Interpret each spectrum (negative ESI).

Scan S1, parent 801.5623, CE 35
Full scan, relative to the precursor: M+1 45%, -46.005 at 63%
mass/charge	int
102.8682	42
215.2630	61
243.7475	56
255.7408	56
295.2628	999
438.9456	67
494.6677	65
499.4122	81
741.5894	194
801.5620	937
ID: Tentative composition C44H82O10P-. Confidence 0.55. tR 7.5 min.

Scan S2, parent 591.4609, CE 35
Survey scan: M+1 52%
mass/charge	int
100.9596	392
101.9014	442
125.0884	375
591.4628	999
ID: Tentative composition C36H63O6-. A better scan would help confirm this. tR 7.5 min.

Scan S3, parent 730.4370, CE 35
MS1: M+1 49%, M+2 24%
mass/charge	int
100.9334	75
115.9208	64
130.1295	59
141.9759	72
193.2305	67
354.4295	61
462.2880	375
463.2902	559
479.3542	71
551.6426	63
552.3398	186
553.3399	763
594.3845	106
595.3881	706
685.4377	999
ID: Candidate ion formulas, none certain: C37H64NO13- (score 0.19, explains 78%). tR 7.5 min.

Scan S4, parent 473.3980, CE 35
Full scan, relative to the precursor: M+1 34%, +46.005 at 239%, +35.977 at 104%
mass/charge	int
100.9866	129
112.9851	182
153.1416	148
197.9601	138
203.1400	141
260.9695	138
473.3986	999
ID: Tentative composition C31H53O3-. Another ion of the same compound would help confirm this. tR 7.5 min.

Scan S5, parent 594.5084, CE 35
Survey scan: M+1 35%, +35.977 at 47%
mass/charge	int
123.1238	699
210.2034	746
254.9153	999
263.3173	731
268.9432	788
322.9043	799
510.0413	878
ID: Tentative composition C36H68NO5-. A better scan would help confirm this. Much of the strong signal is not assigned to this ion. tR 7.5 min.

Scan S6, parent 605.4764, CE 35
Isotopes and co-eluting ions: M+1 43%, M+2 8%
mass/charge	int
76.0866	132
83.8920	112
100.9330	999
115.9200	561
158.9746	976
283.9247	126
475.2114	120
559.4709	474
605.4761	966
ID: Neutral losses: CH2O2 to 559.4709. tR 7.5 min.

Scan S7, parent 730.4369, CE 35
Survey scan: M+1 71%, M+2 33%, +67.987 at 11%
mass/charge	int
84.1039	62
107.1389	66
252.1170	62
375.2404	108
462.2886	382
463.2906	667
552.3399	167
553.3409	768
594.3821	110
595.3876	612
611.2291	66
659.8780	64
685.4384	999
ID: Candidate ion formulas, none certain: C37H64NO13- (score 0.19, explains 84%). tR 7.5 min.

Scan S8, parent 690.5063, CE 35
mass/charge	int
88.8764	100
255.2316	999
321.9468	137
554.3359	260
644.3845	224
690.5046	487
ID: Likely formula C37H74NO8P ([M-H]-, ion C37H73NO8P-). Class: Glycerophospholipids. Confidence 0.95. tR 7.5 min.

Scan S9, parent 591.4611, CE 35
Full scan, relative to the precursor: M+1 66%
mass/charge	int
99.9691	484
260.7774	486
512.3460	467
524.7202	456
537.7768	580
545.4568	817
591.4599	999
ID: Neutral losses: CH2O2 to 545.4568. Tentative composition C36H63O6-. Much of the strong signal is not assigned to this ion. tR 7.5 min.

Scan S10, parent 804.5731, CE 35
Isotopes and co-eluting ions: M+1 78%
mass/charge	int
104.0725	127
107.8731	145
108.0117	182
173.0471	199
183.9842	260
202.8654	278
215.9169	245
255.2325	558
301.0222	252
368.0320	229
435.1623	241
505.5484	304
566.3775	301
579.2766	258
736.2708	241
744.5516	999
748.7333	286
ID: Neutral losses: C2H4O2 to 744.5516. Tentative composition C43H83NO10P-. tR 7.5 min.

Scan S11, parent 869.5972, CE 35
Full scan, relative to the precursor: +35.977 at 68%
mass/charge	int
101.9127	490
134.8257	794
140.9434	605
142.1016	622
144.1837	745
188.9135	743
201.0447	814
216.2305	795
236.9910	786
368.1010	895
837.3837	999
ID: Tentative composition C45H87N2NaO10P-. Another ion of the same compound would help confirm this. Much of the strong signal is not assigned to this ion. tR 7.6 min.

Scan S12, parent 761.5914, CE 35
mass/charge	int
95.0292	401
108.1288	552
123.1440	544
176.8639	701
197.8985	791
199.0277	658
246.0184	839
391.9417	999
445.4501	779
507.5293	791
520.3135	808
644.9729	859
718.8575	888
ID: Composition C46H81O8-; not identified further. A better scan would help confirm this. Much of the strong signal is not assigned to this ion. tR 7.6 min.

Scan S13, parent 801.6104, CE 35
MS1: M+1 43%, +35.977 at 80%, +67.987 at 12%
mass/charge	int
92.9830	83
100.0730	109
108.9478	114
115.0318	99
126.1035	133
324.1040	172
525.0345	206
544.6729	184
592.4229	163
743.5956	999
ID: Tentatively the lipid PE-Cer 40:2;O2 (C42H83N2O6P, [M+CH3COO]-). A better scan would help confirm this. Confidence 0.67. tR 7.6 min.

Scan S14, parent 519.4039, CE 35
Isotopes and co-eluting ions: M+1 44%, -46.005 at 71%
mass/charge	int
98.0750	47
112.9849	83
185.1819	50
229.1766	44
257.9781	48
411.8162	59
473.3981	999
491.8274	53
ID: Neutral losses: CH2O2 to 473.3981. Tentative composition C32H55O5-. Confidence 0.65. tR 7.6 min.

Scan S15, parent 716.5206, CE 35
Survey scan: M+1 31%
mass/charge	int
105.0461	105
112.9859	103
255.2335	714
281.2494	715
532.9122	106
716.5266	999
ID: Likely the lipid PE 34:1 (C39H76NO8P, [M-H]-). Confidence 0.72. tR 7.6 min.

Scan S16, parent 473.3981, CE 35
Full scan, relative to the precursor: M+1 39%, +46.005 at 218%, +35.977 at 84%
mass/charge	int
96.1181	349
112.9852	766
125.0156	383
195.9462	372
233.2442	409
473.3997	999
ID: Tentative composition C31H53O3-. Another ion of the same compound would help confirm this. Much of the strong signal is not assigned to this ion. tR 7.6 min.

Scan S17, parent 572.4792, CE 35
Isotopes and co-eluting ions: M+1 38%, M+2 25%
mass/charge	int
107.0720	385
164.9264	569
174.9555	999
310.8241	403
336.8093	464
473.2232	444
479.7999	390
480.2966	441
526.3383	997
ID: Tentative composition C34H67ClNO3-. Another ion of the same compound would help confirm this. Much of the strong signal is not assigned to this ion. tR 7.6 min.

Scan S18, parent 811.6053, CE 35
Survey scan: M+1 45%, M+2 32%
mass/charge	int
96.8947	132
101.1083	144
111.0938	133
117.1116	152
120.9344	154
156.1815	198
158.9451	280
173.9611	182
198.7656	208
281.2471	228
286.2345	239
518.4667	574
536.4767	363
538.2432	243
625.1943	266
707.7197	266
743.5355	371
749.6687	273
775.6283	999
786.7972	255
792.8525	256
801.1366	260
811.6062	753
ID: Neutral losses: HCl to 775.6283. tR 7.6 min.

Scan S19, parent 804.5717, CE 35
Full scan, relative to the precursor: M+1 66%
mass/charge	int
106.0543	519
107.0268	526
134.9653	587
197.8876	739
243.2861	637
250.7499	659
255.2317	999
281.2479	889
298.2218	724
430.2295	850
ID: Likely the lipid PC 34:1 (C42H82NO8P, [M+HCOO]-). Confidence 0.75. tR 7.6 min.

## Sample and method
Source: Homo sapiens
MS platform: Obitrap ID-X Tribrid
Decomposition stage: Skeletonised
Material: tibial bone
Time: 834 days post-mortem
Method: HILIC, negative ESI, metabolomics
Clinical group: deceased body donor
Title: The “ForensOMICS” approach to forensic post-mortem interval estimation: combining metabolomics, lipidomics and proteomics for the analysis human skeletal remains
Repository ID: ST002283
